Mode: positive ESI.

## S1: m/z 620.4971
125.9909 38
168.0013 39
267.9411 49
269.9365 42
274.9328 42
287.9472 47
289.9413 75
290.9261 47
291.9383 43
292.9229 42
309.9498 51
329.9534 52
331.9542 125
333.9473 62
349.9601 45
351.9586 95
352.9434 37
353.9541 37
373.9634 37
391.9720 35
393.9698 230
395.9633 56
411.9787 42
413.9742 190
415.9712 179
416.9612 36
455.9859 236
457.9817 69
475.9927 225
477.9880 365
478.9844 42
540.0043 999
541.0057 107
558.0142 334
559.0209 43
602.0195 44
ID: Likely inorganic or metal-containing ion. (p = 0.80). Elutes at 306 s.

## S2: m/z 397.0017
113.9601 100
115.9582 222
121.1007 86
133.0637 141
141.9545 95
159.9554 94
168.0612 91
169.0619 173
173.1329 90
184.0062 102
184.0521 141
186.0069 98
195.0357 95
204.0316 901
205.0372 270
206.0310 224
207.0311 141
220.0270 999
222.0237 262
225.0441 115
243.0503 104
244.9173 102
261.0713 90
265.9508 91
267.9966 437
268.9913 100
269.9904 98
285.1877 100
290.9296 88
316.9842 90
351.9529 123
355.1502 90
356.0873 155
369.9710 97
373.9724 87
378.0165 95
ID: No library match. No confident formula. Small ions: 173.1329 C13H17+, 121.1007 C9H13+. Elutes at 339 s.

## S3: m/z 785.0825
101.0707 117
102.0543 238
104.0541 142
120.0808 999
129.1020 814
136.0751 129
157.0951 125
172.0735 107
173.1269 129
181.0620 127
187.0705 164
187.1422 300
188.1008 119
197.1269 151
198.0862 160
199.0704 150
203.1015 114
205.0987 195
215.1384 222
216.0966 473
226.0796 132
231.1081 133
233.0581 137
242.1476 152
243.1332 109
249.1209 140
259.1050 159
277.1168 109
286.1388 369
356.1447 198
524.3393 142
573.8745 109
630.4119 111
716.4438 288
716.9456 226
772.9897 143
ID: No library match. No confident formula. Small ions: 120.0808 C8H10N+, 102.0543 C4H8NO2+, 101.0707 C4H9N2O+. Elutes at 400 s.

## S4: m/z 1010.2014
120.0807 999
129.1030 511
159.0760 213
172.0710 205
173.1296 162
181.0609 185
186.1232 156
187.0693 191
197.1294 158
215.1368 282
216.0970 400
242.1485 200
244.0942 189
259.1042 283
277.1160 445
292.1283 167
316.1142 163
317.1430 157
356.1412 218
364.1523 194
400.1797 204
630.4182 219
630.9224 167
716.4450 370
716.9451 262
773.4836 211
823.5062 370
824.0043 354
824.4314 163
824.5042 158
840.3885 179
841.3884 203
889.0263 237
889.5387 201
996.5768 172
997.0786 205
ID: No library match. No confident formula. Small ions: 129.1030 C6H13N2O+, 120.0807 C8H10N+. Elutes at 401 s.

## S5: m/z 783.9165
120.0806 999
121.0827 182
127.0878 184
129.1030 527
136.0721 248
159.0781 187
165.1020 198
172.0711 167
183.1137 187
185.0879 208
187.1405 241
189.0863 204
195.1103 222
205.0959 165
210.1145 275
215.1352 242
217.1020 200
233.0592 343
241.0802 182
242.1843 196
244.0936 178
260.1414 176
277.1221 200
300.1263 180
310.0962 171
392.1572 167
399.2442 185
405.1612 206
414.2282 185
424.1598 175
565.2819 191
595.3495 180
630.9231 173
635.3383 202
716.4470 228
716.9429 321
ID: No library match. No confident formula. Small ions: 129.1030 C6H13N2O+, 120.0806 C8H10N+. Elutes at 415 s.

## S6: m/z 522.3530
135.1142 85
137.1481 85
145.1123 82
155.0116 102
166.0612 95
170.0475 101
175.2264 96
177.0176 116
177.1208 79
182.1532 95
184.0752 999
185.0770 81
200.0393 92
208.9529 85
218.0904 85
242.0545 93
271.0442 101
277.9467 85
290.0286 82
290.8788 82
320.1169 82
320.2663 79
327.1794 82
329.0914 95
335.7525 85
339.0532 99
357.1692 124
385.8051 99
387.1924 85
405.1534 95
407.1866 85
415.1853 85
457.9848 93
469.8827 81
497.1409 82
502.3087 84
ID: Tentative composition C26H53NO7P+. (p = 0.60). Elutes at 530 s.

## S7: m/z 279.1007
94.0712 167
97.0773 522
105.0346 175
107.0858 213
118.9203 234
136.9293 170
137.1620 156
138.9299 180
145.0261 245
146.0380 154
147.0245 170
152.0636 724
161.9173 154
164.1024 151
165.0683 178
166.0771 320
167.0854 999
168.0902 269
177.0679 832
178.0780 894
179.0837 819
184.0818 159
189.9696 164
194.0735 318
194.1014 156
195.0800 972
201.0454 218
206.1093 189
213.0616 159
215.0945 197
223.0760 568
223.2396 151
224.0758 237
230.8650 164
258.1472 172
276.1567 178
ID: C18H15O3+; most likely C18H14O3 as [M+H]+. No structure assigned. Elutes at 536 s.

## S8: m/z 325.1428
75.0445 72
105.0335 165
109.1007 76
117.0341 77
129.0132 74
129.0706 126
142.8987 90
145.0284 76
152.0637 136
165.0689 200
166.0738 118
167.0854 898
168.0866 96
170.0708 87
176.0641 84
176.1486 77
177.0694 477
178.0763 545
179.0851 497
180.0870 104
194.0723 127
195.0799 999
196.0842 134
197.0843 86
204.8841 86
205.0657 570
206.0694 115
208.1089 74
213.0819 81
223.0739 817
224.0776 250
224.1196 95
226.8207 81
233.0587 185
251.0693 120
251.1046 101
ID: C20H21O4+; most likely C20H20O4 as [M+H]+. No structure assigned. (p = 0.84). Elutes at 542 s.
Candidates for C20H20O4 [M+H]+, with the chance of each: diethyl (E)-2,3-diphenylbut-2-enedioate, CCOC(=O)C(=C(C(=O)OCC)c1ccccc1)c1ccccc1 0.18 | other 0.82

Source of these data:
Organism: Homo sapiens
Instrument: maXis
Preparation in this study: 2013 protocol into aqueous and organic fractions; UPLC-QTOF MS on a maXis instrument.
Sample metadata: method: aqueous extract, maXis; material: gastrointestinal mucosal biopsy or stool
Dataset: Human dataset
MassIVE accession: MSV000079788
